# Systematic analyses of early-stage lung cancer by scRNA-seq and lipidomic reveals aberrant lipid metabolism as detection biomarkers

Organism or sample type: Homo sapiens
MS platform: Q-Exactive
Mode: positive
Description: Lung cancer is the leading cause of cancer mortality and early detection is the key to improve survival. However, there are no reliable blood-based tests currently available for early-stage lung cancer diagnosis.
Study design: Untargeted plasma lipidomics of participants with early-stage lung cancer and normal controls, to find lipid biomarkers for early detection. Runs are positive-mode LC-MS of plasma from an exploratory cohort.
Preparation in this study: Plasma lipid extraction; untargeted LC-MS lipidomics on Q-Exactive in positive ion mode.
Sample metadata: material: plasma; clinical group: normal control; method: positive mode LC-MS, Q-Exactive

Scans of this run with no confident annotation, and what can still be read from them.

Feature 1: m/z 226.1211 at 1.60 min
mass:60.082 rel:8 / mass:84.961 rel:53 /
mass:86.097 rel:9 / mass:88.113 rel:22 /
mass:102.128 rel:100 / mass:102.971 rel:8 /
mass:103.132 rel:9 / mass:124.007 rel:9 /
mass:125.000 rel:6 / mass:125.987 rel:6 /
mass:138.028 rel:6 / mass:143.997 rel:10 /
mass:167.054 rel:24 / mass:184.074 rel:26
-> Best ion formula, uncertain: C13H17NNaO+. Another ion of the same compound would help confirm this.

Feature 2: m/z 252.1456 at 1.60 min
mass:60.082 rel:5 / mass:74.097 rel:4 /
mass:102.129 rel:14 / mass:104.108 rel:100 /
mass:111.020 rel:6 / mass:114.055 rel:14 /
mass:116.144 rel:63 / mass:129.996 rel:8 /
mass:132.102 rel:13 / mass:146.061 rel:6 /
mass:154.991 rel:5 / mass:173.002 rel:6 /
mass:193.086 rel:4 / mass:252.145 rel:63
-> C10H22NO6+; most likely C10H22NO6 as [M]+. No structure assigned. This scan alone may not settle the call. (p = 0.74).
Ranked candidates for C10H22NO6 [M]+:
  C[N+](C)(C)CCOC(=O)C(O)C(O)C(O)CO (in silico): 14%
  not listed: 86%
Annotated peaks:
  m/z 60.082 C3H10N+ loss of C7H12O6
  m/z 102.129 C6H16N+ loss of C4H6O6
  m/z 104.108 C5H14NO+ loss of C5H8O5
  m/z 114.055 C5H8NO2+ loss of C5H14O4
  m/z 116.144 C7H18N+ loss of C3H4O6
  m/z 132.102 C6H14NO2+ loss of C4H8O4
  m/z 252.145 C10H22NO6+ precursor

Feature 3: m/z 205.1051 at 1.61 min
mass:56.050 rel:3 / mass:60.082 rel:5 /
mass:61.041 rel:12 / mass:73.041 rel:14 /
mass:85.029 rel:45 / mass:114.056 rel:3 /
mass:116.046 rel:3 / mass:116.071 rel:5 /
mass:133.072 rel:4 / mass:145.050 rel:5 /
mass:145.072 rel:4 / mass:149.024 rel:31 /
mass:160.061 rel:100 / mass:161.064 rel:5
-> C5H13N6O3+; most likely C5H12N6O3 as [M+H]+. No structure assigned. This scan alone may not settle the call. (p = 0.91).
Ranked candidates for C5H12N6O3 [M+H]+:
  Dimethylene triurea, NC(=O)NCNC(=O)NCNC(N)=O: 18%
  NC(=O)NCN(CNC(N)=O)C(N)=O (in silico): 7%
  not listed: 75%
Annotated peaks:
  m/z 73.041 C2H5N2O+ loss of C3H8N4O2
